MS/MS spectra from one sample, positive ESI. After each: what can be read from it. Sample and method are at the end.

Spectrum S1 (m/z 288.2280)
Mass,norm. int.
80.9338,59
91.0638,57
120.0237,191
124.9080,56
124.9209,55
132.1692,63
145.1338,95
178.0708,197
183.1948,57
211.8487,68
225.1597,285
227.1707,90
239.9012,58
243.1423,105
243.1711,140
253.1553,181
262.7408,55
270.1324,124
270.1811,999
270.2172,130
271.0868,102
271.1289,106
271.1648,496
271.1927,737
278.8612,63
Ion formula probably C14H30N3O3+. Some main peaks are unassigned, so the spectrum may be mixed. RT = 875 s

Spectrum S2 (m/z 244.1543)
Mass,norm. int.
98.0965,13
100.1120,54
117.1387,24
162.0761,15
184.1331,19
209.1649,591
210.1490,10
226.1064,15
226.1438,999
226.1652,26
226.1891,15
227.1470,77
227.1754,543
Ion formula probably C12H22NO4+. Some main peaks are unassigned, so the spectrum may be mixed. RT = 1106 s

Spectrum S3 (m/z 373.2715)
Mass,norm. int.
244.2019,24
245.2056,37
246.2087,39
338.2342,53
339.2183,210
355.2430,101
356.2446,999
Ion formula probably C18H35N4O4+. The selected precursor is its M+2 isotope peak. RT = 1083 s

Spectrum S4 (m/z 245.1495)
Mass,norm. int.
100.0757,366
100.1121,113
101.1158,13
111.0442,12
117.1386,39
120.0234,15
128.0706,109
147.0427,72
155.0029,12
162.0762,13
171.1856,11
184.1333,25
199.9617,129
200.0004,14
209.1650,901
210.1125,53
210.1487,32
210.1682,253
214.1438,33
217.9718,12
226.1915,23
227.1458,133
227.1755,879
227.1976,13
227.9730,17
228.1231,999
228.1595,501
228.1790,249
Ion formula probably C11H21N2O4+. Some main peaks are unassigned, so the spectrum may be mixed. RT = 1005 s

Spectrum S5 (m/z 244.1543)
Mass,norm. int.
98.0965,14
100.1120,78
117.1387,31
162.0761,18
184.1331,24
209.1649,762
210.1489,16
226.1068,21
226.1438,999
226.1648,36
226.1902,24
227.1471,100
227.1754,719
Ion formula probably C12H22NO4+. Some main peaks are unassigned, so the spectrum may be mixed. RT = 1073 s

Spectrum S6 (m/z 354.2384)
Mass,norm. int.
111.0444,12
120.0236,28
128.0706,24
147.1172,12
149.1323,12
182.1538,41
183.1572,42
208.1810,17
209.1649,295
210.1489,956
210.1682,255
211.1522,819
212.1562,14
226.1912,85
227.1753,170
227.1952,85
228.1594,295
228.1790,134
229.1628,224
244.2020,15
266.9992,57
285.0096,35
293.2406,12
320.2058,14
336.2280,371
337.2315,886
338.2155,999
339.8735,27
C18H32N3O4+; most likely C18H31N3O4 as [M+H]+. No structure assigned. RT = 1063 s

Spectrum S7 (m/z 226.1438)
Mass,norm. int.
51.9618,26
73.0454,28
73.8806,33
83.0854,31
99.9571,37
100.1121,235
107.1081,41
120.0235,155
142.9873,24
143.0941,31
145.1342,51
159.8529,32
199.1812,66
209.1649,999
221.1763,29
Fragments with one fitting formula: 145.1342 C7H17N2O+, 100.1121 C6H14N+. RT = 903 s

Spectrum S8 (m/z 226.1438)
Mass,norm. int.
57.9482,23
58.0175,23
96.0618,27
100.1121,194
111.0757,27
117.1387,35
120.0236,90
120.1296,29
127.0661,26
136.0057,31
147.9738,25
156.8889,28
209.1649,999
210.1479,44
Ion formula C12H20NO3+; adduct and structure open. Another ion of the same compound would help confirm this. Some main peaks are unassigned, so the spectrum may be mixed. RT = 968 s

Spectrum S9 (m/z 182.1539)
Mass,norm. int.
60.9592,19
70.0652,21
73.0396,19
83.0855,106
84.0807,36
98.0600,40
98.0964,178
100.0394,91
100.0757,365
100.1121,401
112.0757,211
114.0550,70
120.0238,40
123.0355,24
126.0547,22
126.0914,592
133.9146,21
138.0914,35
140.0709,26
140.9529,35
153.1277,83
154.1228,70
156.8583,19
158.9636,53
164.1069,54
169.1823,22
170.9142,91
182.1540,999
C11H20NO+; most likely C11H19NO as [M+H]+. No structure assigned. Estimated probability 0.88. RT = 1043 s.
Fragment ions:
- 83.0855 C6H11+ (C5H9NO lost)
- 84.0807 C5H10N+ (C6H10O lost)
- 98.0600 C5H8NO+ (C6H12 lost)
- 98.0964 C6H12N+ (C5H8O lost)
- 100.0757 C5H10NO+ (C6H10 lost)
- 100.1121 C6H14N+ (C5H6O lost)
- 112.0757 C6H10NO+ (C5H10 lost)
- 126.0914 C7H12NO+ (C4H8 lost)
- 138.0914 C8H12NO+ (C3H8 lost)
- 153.1277 C10H17O+ (CH3N lost)
- 154.1228 C9H16NO+ (C2H4 lost)
- 182.1540 C11H20NO+ (precursor)

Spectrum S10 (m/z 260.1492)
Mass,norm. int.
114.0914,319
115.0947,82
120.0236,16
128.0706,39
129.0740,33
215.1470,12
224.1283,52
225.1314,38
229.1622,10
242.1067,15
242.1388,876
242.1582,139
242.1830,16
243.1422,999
C12H22NO5+; most likely C12H21NO5 as [M+H]+. No structure assigned. Class: Fatty Acyls. Estimated probability 0.95. RT = 996 s.
Fragment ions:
- 114.0914 C6H12NO+
- 224.1283 C12H18NO3+ (2 H2O lost)
- 242.1388 C12H20NO4+ (H2O lost)

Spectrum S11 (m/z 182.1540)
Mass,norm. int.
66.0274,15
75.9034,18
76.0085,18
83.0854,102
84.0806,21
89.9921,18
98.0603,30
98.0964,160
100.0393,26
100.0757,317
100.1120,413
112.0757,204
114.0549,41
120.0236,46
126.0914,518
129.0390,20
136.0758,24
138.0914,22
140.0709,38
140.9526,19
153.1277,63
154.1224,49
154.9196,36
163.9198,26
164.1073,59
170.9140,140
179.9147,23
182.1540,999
C11H20NO+; most likely C11H19NO as [M+H]+. No structure assigned. Estimated probability 0.88. RT = 1111 s.
Fragment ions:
- 83.0854 C6H11+ (C5H9NO lost)
- 84.0806 C5H10N+ (C6H10O lost)
- 98.0603 C5H8NO+ (C6H12 lost)
- 98.0964 C6H12N+ (C5H8O lost)
- 100.0757 C5H10NO+ (C6H10 lost)
- 100.1120 C6H14N+ (C5H6O lost)
- 112.0757 C6H10NO+ (C5H10 lost)
- 126.0914 C7H12NO+ (C4H8 lost)
- 138.0914 C8H12NO+ (C3H8 lost)
- 153.1277 C10H17O+ (CH3N lost)
- 154.1224 C9H16NO+ (C2H4 lost)
- 182.1540 C11H20NO+ (precursor)

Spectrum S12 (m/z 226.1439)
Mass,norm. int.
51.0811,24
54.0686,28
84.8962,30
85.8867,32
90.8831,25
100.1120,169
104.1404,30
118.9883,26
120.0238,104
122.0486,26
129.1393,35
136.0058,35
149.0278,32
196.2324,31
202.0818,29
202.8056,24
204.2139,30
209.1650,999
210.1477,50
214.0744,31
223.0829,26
Ion formula probably C12H20NO3+. Another ion of the same compound would help confirm this. Some main peaks are unassigned, so the spectrum may be mixed. RT = 1003 s

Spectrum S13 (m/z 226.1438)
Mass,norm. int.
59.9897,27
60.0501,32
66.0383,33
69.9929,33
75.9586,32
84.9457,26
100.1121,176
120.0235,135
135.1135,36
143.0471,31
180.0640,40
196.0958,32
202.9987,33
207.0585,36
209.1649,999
Ion formula probably C12H20NO3+. Another ion of the same compound would help confirm this. Some main peaks are unassigned, so the spectrum may be mixed. RT = 1138 s

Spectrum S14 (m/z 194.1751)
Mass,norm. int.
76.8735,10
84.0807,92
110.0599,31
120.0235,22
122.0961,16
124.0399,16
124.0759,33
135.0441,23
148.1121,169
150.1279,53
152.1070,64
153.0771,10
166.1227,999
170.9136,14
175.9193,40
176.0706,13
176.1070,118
Unknown. RT = 910 s

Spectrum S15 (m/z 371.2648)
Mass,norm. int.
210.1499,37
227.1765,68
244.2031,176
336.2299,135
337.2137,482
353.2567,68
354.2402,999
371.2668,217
Tentatively N'-[6-[(6-amino-6-oxohexanoyl)amino]hexyl]hexanediamide, NC(=O)CCCCC(=O)NCCCCCCNC(=O)CCCCC(N)=O or a related isomer (C18H34N4O4, [M+H]+). Estimated probability 0.50. RT = 1138 s.
Fragment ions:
- 227.1765 C12H23N2O2+
- 336.2299 C18H30N3O3+ (H2O + NH3 lost)
- 353.2567 C18H33N4O3+ (H2O lost)
- 354.2402 C18H32N3O4+ (NH3 lost)
- 371.2668 C18H35N4O4+ (precursor)
Chance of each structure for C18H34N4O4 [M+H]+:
- N'-[6-[(6-amino-6-oxohexanoyl)amino]hexyl]hexanediamide, NC(=O)CCCCC(=O)NCCCCCCNC(=O)CCCCC(N)=O, p=23%
- not listed, p=77%

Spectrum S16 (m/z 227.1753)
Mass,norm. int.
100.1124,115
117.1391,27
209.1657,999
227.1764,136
C12H23N2O2+; most likely C12H22N2O2 as [M+H]+. No structure assigned. Estimated probability 0.80. RT = 998 s.
Fragment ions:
- 100.1124 C6H14N+
- 209.1657 C12H21N2O+ (H2O lost)
- 227.1764 C12H23N2O2+ (precursor)
Chance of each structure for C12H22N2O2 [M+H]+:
- 1,8-diazacyclotetradecane-2,7-dione, O=C1CCCCC(=O)NCCCCCCN1, p=23%
- not listed, p=77%

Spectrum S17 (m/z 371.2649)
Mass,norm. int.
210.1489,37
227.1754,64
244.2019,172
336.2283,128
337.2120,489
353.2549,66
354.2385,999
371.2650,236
Tentatively N'-[6-[(6-amino-6-oxohexanoyl)amino]hexyl]hexanediamide, NC(=O)CCCCC(=O)NCCCCCCNC(=O)CCCCC(N)=O or a related isomer (C18H34N4O4, [M+H]+). Estimated probability 0.50. RT = 870 s.
Fragment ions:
- 227.1754 C12H23N2O2+
- 244.2019 C12H26N3O2+
- 336.2283 C18H30N3O3+ (H2O + NH3 lost)
- 353.2549 C18H33N4O3+ (H2O lost)
- 354.2385 C18H32N3O4+ (NH3 lost)
- 371.2650 C18H35N4O4+ (precursor)
Chance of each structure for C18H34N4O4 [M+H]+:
- N'-[6-[(6-amino-6-oxohexanoyl)amino]hexyl]hexanediamide, NC(=O)CCCCC(=O)NCCCCCCNC(=O)CCCCC(N)=O, p=23%
- not listed, p=77%

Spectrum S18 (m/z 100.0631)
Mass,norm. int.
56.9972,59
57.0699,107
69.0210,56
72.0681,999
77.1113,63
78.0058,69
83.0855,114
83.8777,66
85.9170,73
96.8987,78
Mass differences fit CO to 72.0681. RT = 986 s

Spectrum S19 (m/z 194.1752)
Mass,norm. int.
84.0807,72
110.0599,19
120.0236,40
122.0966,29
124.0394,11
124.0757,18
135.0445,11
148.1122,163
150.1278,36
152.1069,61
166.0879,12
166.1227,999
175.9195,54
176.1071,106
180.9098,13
Unknown. RT = 877 s

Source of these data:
Source given for the study: environmental samples
Acquired on: LTQ Orbitrap Velos Pro
Preparation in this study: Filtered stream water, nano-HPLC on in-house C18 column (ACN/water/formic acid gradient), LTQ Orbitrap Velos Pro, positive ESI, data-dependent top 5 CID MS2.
Time: day 0
Microcosm type: abiotic
Health: hydraulic fracturing unimpacted
Setting: East Elk stream
Material: stream water
Treatment: DBNPA biocide
Dataset: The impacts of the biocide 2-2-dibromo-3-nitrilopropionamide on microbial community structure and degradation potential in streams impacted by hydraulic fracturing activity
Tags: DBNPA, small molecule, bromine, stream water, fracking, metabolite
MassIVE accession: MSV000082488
